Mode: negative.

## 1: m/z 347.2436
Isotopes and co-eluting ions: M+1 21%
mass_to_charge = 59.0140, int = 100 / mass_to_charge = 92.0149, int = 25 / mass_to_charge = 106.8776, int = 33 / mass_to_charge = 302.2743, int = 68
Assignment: Best ion formula, uncertain: C18H35O6-. This scan alone may not settle the call. Some main peaks are unassigned, so the spectrum may be mixed. Retention 892 s. Collision energy 40.

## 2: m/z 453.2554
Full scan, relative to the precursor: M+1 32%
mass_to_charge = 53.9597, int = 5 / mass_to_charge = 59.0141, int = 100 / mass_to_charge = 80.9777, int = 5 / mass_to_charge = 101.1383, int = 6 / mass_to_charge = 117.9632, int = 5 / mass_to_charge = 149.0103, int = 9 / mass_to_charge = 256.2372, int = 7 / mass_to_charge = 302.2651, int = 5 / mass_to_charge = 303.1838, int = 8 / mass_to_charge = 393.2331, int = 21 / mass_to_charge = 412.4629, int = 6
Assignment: Formula candidates: C22H37N4O4S- 0.10. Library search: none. Retention 890 s. Collision energy 40.

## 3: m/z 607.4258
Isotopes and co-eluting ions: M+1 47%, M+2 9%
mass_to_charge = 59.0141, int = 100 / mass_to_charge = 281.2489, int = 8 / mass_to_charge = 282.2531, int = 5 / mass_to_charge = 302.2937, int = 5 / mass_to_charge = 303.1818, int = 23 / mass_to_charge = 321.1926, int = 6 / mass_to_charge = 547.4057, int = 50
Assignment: Precursor loses C2H4O2 to 547.4057. Formula: undetermined. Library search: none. Retention 898 s. Collision energy 40.

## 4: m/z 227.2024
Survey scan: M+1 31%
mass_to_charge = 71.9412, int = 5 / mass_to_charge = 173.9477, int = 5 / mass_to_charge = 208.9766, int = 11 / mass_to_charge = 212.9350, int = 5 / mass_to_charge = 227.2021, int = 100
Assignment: Ion formula C14H27O2-; adduct and structure open. Retention 900 s. Collision energy 40.

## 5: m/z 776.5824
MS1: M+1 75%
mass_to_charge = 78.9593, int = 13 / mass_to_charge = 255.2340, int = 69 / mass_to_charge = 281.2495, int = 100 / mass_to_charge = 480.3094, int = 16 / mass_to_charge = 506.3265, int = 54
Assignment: Best ion formula, uncertain: C42H83NO9P-. Retention 890 s. Collision energy 40.
Annotated peaks: 78.9593 O3P-; 255.2340 C16H31O2-; 281.2495 C18H33O2-; 506.3265 C25H49NO7P-

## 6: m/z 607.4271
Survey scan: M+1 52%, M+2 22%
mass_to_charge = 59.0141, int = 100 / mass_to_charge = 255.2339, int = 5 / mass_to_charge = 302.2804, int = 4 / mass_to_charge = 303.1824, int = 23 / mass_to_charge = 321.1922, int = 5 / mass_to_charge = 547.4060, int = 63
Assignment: Precursor loses C2H4O2 to 547.4060. Formula: undetermined. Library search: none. Retention 889 s. Collision energy 40.

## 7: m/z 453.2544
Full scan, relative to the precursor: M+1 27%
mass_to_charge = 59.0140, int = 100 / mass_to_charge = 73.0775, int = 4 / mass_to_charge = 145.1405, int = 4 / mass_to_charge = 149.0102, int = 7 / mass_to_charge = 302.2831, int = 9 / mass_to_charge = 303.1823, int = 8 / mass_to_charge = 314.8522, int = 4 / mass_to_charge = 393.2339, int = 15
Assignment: Precursor loses C2H4O2 to 393.2339. Formula candidates: C21H41O8S- 0.10. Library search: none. Retention 891 s. Collision energy 40.

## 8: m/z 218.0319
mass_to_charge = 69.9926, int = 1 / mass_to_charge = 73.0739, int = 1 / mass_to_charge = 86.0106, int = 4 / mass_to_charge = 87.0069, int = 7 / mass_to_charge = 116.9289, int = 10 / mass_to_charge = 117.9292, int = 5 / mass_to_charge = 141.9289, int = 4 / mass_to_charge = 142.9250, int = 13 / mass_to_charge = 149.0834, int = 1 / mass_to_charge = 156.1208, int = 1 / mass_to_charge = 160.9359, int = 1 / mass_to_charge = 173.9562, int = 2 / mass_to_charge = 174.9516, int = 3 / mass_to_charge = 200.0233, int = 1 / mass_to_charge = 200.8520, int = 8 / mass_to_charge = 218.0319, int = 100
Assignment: Likely inorganic or metal-containing ion. Retention 896 s. Collision energy 40.

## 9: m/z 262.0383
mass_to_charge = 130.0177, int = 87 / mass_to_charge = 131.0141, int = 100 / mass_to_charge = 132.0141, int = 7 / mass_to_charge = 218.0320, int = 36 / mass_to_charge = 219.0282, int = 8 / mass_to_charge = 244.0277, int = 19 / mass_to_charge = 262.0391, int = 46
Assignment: Likely metal adduct ion. Retention 890 s. Collision energy 40.

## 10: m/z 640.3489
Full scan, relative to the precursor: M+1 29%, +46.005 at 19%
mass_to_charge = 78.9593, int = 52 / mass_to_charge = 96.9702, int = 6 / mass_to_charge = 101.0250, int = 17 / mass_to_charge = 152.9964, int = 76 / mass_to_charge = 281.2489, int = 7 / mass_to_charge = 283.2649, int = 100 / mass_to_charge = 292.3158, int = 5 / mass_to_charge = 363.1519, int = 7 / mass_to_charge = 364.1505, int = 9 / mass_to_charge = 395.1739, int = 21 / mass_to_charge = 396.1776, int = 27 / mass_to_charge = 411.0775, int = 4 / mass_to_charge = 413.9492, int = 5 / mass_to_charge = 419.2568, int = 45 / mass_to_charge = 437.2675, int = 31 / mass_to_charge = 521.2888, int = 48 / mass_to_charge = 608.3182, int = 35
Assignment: Tentatively the lipid PS 21:0 (C27H52NO10P, [M+CH3COO]-). Retention 895 s. Collision energy 40.
Annotated peaks: 78.9593 O3P-; 96.9702 H2O4P-; 101.0250 C4H5O3-; 152.9964 C3H6O5P-; 281.2489 C18H33O2-; 283.2649 C18H35O2-; 419.2568 C21H40O6P-; 437.2675 C21H42O7P-; 521.2888 C25H46O9P-

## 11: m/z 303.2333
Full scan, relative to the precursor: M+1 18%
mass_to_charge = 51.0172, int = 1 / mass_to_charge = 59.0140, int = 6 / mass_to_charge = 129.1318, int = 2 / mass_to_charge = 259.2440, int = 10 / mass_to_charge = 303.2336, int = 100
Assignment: Ion C20H31O2-, likely [M-H]- of C20H32O2; structure open. Retention 897 s. Collision energy 40.
Annotated peaks: 59.0140 C2H3O2-; 259.2440 C19H31- loss of CO2; 303.2336 C20H31O2- (precursor)

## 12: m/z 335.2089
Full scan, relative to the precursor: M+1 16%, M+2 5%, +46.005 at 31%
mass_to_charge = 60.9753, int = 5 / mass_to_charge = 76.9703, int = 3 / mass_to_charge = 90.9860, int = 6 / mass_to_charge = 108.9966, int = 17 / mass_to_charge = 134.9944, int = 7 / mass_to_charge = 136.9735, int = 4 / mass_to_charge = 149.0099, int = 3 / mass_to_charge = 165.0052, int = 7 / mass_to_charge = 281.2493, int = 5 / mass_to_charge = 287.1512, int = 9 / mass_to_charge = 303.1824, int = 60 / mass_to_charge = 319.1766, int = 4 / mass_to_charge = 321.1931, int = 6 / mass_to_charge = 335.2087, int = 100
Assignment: Best ion formula, uncertain: C16H31O7-. This ion alone may not settle the call. Retention 894 s. Collision energy 40.
Annotated peaks: 134.9944 C3H3O6-; 136.9735 C2HO7-; 149.0099 C4H5O6-; 165.0052 C4H5O7-; 287.1512 C14H23O6- loss of C2H8O; 303.1824 C15H27O6- loss of CH4O; 319.1766 C15H27O7- loss of CH4; 321.1931 C15H29O7- loss of CH2

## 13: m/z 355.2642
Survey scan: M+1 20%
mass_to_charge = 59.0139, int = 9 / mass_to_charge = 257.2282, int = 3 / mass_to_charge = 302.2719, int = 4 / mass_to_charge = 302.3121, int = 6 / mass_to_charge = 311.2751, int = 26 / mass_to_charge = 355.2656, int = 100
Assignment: Tentatively the lipid FA 24:6 (C24H36O2, [M-H]-). This scan alone may not settle the call. Retention 896 s. Collision energy 40.
Annotated peaks: 59.0139 C2H3O2-; 257.2282 C19H29- loss of C5H6O2; 311.2751 C23H35- loss of CO2; 355.2656 C24H35O2- (precursor)

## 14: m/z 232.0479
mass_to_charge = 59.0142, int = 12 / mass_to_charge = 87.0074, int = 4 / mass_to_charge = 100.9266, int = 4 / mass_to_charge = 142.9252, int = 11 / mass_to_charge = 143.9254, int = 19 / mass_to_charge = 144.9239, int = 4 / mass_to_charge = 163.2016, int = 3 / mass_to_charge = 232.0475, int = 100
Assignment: Likely inorganic or metal-containing ion. This scan alone may not settle the call. Retention 899 s. Collision energy 40.

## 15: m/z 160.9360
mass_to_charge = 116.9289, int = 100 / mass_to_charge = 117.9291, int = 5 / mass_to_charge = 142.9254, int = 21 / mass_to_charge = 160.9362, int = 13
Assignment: Likely inorganic or metal-containing ion. Retention 890 s. Collision energy 40.

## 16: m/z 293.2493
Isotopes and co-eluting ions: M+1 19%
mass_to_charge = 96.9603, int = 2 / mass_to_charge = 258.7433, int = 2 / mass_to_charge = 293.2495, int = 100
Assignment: Best ion formula, uncertain: C19H33O2-. This scan alone may not settle the call. Retention 893 s. Collision energy 40.

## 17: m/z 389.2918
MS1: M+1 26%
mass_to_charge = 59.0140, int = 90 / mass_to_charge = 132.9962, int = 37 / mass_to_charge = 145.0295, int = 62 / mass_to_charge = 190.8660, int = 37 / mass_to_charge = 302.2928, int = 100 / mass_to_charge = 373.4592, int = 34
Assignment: Best ion formula, uncertain: C21H41O6-. This scan alone may not settle the call. Retention 900 s. Collision energy 40.

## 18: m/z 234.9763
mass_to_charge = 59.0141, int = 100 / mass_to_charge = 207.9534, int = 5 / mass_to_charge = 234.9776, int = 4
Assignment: Formula candidates: C6H4ClN2O6- 0.09. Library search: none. Retention 893 s. Collision energy 40.

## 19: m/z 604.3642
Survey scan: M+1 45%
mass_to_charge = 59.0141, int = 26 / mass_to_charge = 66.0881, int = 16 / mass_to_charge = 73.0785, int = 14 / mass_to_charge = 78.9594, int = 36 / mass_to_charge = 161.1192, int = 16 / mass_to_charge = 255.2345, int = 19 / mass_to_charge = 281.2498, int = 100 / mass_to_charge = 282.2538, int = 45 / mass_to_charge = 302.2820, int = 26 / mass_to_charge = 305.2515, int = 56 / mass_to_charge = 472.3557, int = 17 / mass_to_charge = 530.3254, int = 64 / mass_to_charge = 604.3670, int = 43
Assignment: Likely the lipid LPC 20:3 (C28H52NO7P, [M+CH3COO]-). This scan alone may not settle the call. Retention 892 s. Collision energy 40.
Annotated peaks: 59.0141 C2H3O2-; 78.9594 O3P-; 161.1192 C8H17O3-; 255.2345 C16H31O2-; 281.2498 C18H33O2-; 530.3254 C27H49NO7P- loss of C3H6O2; 604.3670 C30H55NO9P- (precursor)

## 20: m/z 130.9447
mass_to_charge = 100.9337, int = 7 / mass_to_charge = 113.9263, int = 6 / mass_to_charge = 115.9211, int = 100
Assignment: Likely inorganic or metal-containing ion. Retention 893 s. Collision energy 40.

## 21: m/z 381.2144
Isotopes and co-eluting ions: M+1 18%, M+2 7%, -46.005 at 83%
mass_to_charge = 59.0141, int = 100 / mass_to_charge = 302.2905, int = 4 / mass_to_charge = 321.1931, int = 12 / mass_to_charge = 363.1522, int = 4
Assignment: Best ion formula, uncertain: C17H33O9-. This scan alone may not settle the call. Retention 887 s. Collision energy 40.
Annotated peaks: 59.0141 C2H3O2-; 321.1931 C15H29O7- loss of C2H4O2

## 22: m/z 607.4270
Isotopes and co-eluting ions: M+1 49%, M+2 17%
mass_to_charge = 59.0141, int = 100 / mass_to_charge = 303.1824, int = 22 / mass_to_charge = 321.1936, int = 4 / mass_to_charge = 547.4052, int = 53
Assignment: Precursor loses C2H4O2 to 547.4052. Formula candidates: C32H63O8S- 0.13. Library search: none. Retention 901 s. Collision energy 40.

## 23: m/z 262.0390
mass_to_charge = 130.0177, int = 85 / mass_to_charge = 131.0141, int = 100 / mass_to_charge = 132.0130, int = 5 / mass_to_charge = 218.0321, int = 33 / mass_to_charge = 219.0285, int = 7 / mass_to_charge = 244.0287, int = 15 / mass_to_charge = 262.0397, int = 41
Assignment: Likely metal adduct ion. Retention 890 s. Collision energy 40.

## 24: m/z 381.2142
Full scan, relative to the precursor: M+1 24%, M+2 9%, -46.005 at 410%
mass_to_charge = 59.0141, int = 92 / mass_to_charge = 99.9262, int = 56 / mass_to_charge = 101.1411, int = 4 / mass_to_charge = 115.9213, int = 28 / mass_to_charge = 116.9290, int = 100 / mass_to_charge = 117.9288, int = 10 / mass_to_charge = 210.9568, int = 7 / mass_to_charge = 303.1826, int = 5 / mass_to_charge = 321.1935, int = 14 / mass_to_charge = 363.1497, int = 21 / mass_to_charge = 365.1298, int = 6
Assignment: Best ion formula, uncertain: C17H33O9-. This scan alone may not settle the call. Some main peaks are unassigned, so the spectrum may be mixed. Retention 901 s. Collision energy 40.

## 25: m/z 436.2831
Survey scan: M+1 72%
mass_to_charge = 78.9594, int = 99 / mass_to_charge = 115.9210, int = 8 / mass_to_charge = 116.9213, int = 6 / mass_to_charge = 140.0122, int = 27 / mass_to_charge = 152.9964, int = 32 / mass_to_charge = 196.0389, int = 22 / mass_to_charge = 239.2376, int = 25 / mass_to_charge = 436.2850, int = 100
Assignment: Formula: undetermined. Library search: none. Retention 897 s. Collision energy 40.

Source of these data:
Organism or sample type: Mus musculus
Acquired on: Thermo Q Exactive HF hybrid Orbitrap
Material: anterior cingulate cortex
Genotype: Shank3b knockout
Sample: sample source: Anterior Cingulate Cortex; treatment: KO; chromatography: Reversed phase; Thermo Hypersil GOLD aQ (100 x 2.1mm,1.9um)
Title: Metabolic analysis of Anterior Cingulate Cortex in two Autism Spectrum Disorder mouse models
